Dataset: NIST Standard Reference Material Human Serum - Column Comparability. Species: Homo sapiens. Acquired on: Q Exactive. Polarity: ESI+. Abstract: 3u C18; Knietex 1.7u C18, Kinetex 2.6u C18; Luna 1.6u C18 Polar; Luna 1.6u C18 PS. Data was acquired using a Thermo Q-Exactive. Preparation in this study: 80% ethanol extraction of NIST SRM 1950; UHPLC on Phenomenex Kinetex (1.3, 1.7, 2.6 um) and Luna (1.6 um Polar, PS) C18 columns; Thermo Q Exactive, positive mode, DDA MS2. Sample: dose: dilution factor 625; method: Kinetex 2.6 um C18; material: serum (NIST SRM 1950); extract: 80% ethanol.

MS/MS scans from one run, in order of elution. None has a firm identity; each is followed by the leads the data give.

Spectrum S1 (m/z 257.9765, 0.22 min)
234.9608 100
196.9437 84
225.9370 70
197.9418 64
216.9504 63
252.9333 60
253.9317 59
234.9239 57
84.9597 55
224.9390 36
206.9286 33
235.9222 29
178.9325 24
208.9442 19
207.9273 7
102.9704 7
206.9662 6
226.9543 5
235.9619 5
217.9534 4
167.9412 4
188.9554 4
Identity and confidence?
Reads as inorganic or metal-containing ion. (p = 0.80)

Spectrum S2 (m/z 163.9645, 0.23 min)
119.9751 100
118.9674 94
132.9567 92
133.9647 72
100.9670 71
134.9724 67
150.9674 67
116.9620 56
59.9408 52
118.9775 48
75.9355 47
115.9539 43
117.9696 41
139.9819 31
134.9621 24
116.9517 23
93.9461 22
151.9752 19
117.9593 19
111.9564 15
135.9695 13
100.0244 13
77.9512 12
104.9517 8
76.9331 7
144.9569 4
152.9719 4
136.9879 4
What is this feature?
Reads as inorganic or metal-containing ion. (p = 0.80)

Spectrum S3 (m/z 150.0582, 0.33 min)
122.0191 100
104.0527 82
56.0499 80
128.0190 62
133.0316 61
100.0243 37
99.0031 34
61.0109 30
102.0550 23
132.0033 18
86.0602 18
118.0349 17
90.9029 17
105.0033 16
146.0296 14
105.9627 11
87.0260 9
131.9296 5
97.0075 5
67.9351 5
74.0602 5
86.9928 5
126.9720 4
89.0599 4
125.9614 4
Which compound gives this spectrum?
Best structure, with high confidence: Methionine, CSCCC(N)C(=O)O (C5H11NO2S, [M+H]+).

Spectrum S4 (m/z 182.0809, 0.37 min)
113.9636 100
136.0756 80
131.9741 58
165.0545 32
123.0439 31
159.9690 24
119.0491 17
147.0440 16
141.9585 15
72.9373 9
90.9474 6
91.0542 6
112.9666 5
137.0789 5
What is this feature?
Ion formula C9H12NO3+; adduct and structure open. Some main peaks are unassigned, so the spectrum may be mixed.

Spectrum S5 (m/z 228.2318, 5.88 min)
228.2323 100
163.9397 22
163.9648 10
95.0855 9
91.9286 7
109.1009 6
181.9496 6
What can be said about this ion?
Ion formula probably C14H30NO+.

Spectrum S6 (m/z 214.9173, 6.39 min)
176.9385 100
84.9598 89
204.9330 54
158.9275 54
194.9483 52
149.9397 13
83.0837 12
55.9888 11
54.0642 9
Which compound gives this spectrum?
Reads as inorganic or metal-containing ion. (p = 0.80)

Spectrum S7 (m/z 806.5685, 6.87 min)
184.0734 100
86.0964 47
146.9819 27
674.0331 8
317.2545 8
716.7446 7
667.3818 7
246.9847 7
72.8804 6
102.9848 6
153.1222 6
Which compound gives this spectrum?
Ion formula probably C44H82NNaO8P+. This scan alone may not settle the call. (p = 0.67).
Peak formulas, by exact mass: 86.0964 = C5H12N+; 146.9819 = C2H5NaO4P+

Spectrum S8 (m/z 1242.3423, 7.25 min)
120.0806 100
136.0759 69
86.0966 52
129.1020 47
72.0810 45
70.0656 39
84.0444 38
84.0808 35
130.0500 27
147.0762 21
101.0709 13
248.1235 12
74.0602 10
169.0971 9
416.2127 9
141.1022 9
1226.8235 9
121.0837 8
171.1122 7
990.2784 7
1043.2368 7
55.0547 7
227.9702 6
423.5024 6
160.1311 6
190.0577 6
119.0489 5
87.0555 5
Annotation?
No formula scored well. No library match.
